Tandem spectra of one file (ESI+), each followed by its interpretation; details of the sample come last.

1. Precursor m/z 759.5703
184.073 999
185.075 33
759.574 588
Probably PC 34:2, C42H80NO8P, as [M+H]+. What was isolated is the M+1 isotope of that ion. Eluted at 6.3 min. CE 20.

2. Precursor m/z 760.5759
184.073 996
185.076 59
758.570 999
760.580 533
Probably PC 34:2, C42H80NO8P, as [M+H]+. What was isolated is the M+2 isotope of that ion. Eluted at 6.4 min. CE 20.

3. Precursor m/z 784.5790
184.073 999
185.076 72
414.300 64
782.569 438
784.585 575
Ion formula probably C44H83NO8P+. Eluted at 6.4 min. CE 20.
Annotated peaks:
  784.585 precursor
  184.073 C5H15NO4P+

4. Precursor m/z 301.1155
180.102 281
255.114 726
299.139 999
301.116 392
Ion formula probably C11H17N4O6+. Another ion of the same compound would help confirm this. Eluted at 6.4 min. CE 20.

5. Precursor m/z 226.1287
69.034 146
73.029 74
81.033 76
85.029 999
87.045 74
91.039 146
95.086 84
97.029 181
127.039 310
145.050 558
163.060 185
Tentatively Eleutheroside C, CCOC1OC(CO)C(O)C(O)C1O or a related isomer (C8H16O6, [M+NH4]+). Class: Organooxygen compounds. Eluted at 6.4 min. CE 20.
Chance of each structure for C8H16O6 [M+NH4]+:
  Eleutheroside C, CCOC1OC(CO)C(O)C(O)C1O 0.62
  5-ethoxy-2-(hydroxymethyl)oxane-3,4,5-triol, CCOC1(O)COC(CO)C(O)C1O 0.05
  other 0.33
Annotated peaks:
  163.060 C6H11O5+ (loss of C2H9NO)
  145.050 C6H9O4+ (loss of C2H11NO2)
  127.039 C6H7O3+ (loss of C2H13NO3)
  97.029 C5H5O2+ (loss of C3H15NO4)
  95.086 C7H11+ (loss of CH9NO6)
  91.039 C3H7O3+ (loss of C5H13NO3)
  87.045 C4H7O2+ (loss of C4H13NO4)
  85.029 C4H5O2+ (loss of C4H15NO4)
  81.033 C5H5O+ (loss of C3H15NO5)
  73.029 C3H5O2+ (loss of C5H15NO4)
  69.034 C4H5O+ (loss of C4H15NO5)

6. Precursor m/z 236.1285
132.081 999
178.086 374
Ion C13H18NO3+, likely [M+H]+ of C13H17NO3; structure open. Eluted at 6.5 min. CE 20.
Chance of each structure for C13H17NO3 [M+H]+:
  2-(3-oxobutylamino)-3-phenylpropanoic acid, CC(=O)CCNC(Cc1ccccc1)C(=O)O 0.50
  other 0.50
Annotated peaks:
  178.086 C10H12NO2+ (loss of C3H6O)
  132.081 C9H10N+ (loss of C4H8O3)

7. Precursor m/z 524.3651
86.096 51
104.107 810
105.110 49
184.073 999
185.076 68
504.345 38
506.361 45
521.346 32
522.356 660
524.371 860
The ion is C26H55NO7P+. Class: Glycerophospholipids. A better scan would help confirm this. Eluted at 6.5 min. CE 20.
Annotated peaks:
  524.371 precursor
  506.361 C26H53NO6P+ (loss of H2O)
  184.073 C5H15NO4P+
  104.107 C5H14NO+
  86.096 C5H12N+

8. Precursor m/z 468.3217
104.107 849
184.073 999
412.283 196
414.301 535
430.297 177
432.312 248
Ion formula probably C23H51NO4PS+. A better scan would help confirm this. Eluted at 6.6 min. CE 20.
Chance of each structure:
  CCCCCCCCCCCCCCCCSCCOP(=O)([O-])OCC[N+](C)(C)C as [M+H]+ 0.11
  CCCCCCCCCCCCCCCSCCCOP(=O)(O)OCC[N+](C)(C)C as [M+H]+ 0.03
  other 0.86
Annotated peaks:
  184.073 C5H15NO4P+
  104.107 C5H14NO+

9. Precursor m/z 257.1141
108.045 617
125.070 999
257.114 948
Ion C11H17N2O5+, likely [M+H]+ of C11H16N2O5; structure open. A better scan would help confirm this. Eluted at 6.6 min. CE 20.
Chance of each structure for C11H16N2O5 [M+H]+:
  1-(beta-Ribofuranosyl)-1,4-dihydronicotinamide, NC(=O)C1=CN(C2OC(CO)C(O)C2O)C=CC1 0.42
  O=C(NC1OC(CO)C(O)C1O)C1C=CC=NC1 0.03
  other 0.55
Annotated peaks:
  257.114 precursor
  125.070 C6H9N2O+ (loss of C5H8O4)
  108.045 C6H6NO+ (loss of C5H11NO4)

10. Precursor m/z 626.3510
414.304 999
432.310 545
Ion formula probably C32H52NO11+. Class: Steroids and steroid derivatives. A better scan would help confirm this. Eluted at 6.6 min. CE 20.
Chance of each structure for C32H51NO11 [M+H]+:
  Glycochenodeoxycholic acid 3-glucuronide, CC(CCC(=O)NCC(=O)O)C1CCC2C3C(O)CC4CC(OC5OC(C(=O)O)C(O)C(O)C5O)CCC4(C)C3CCC12C 0.18
  other 0.82
Annotated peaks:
  432.310 C26H42NO4+ (loss of C6H10O7)
  414.304 C26H40NO3+

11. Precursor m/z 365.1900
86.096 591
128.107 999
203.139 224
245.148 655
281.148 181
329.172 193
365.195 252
Ion C15H29N2O8+, likely [M+H]+ of C15H28N2O8; structure open. Eluted at 6.7 min. CE 20.
Annotated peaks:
  365.195 precursor
  329.172 C15H25N2O6+ (loss of 2 H2O)
  281.148 C14H21N2O4+ (loss of CH8O4)
  245.148 C11H21N2O4+ (loss of C4H8O4)
  203.139 C9H19N2O3+ (loss of C6H10O5)
  128.107 C7H14NO+
  86.096 C5H12N+

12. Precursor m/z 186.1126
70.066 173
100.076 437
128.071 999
Ion C9H16NO3+, likely [M+H]+ of C9H15NO3; structure open. Eluted at 6.7 min. CE 20.
Chance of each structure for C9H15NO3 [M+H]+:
  CC(=O)CCN1CCCC1C(=O)O (in silico) 0.18
  other 0.82
Annotated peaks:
  128.071 C6H10NO2+ (loss of C3H6O)
  100.076 C5H10NO+ (loss of C4H6O2)
  70.066 C4H8N+ (loss of C5H8O3)

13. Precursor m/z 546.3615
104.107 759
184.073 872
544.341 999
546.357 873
The ion is C28H53NO7P+. Class: Glycerophospholipids. A better scan would help confirm this. Eluted at 6.8 min. CE 20.
Annotated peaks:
  546.357 precursor
  184.073 C5H15NO4P+
  104.107 C5H14NO+

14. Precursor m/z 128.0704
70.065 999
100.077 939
The ion is C6H10NO2+. May be an in-source fragment. Eluted at 6.8 min. CE 20.
Annotated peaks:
  100.077 C5H10NO+ (loss of CO)
  70.065 C4H8N+ (loss of C2H2O2)

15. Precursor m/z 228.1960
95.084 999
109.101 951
The ion is C13H26NO2+. Eluted at 6.8 min. CE 20.
Annotated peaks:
  109.101 C8H13+ (loss of C5H13NO2)
  95.084 C7H11+ (loss of C6H15NO2)

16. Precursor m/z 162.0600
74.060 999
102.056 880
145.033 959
Ion formula probably C6H12NO2S+. A better scan would help confirm this. Eluted at 6.8 min. CE 20.
Chance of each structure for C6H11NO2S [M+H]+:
  CC1(C)NC(C(=O)O)CS1 0.16
  S-allyl-L-cysteine, C=CCSCC(N)C(=O)O 0.08
  2-amino-3-prop-1-en-2-ylsulfanylpropanoic acid, C=C(C)SCC(N)C(=O)O 0.03
  other 0.73
Annotated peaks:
  145.033 C6H9O2S+ (loss of NH3)
  102.056 C4H8NO2+ (loss of C2H4S)
  74.060 C3H8NO+ (loss of C3H4OS)

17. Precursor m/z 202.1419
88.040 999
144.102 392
Ion C10H20NO3+, likely [M+H]+ of C10H19NO3; structure open. Class: Carboxylic acids and derivatives. Eluted at 6.8 min. CE 20.
Chance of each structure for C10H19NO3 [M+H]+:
  CC(=O)CCNC(CC(C)C)C(=O)O (in silico) 0.21
  other 0.79
Annotated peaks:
  144.102 C7H14NO2+ (loss of C3H6O)
  88.040 C3H6NO2+ (loss of C7H14O)

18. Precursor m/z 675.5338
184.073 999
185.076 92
[M+H]+ of SM 32:1;O2, C37H75N2O6P. Eluted at 6.9 min. CE 20.
Annotated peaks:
  184.073 C5H15NO4P+

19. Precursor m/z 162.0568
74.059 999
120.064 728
Ion formula probably C6H12NO2S+. A better scan would help confirm this. Eluted at 6.9 min. CE 20.
Chance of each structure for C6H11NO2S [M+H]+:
  CC1(C)NC(C(=O)O)CS1 0.16
  S-allyl-L-cysteine, C=CCSCC(N)C(=O)O 0.08
  2-amino-3-prop-1-en-2-ylsulfanylpropanoic acid, C=C(C)SCC(N)C(=O)O 0.03
  other 0.73
Annotated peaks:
  74.059 C3H8NO+ (loss of C3H4OS)

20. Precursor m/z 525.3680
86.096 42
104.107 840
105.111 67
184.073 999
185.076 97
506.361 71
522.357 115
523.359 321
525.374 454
The ion is C26H55NO7P+. Class: Glycerophospholipids. What was isolated is the M+1 isotope of that ion. Eluted at 6.9 min. CE 20.

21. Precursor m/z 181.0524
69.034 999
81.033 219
The ion is C6H13O4S+. A better scan would help confirm this. Eluted at 6.9 min. CE 20.
Annotated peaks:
  81.033 C5H5O+ (loss of CH8O3S)
  69.034 C4H5O+ (loss of C2H8O3S)

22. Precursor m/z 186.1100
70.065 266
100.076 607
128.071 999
Ion formula probably C9H16NO3+. Eluted at 6.9 min. CE 20.
Annotated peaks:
  128.071 C6H10NO2+ (loss of C3H6O)
  100.076 C5H10NO+ (loss of C4H6O2)
  70.065 C4H8N+ (loss of C5H8O3)

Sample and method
Organism: Homo sapiens
Instrument: Bruker Impact II QqTOF
Sample metadata: clinical group: compensated NAFLD-related cirrhosis; material: serum; method: HILIC; SeQuant ZIC-pHILIC Column; Bruker Impact II QqTOF; chromatography: HILIC; SeQuant ZIC-pHILIC Column
Project: Cirrhosis-related metabolomics study
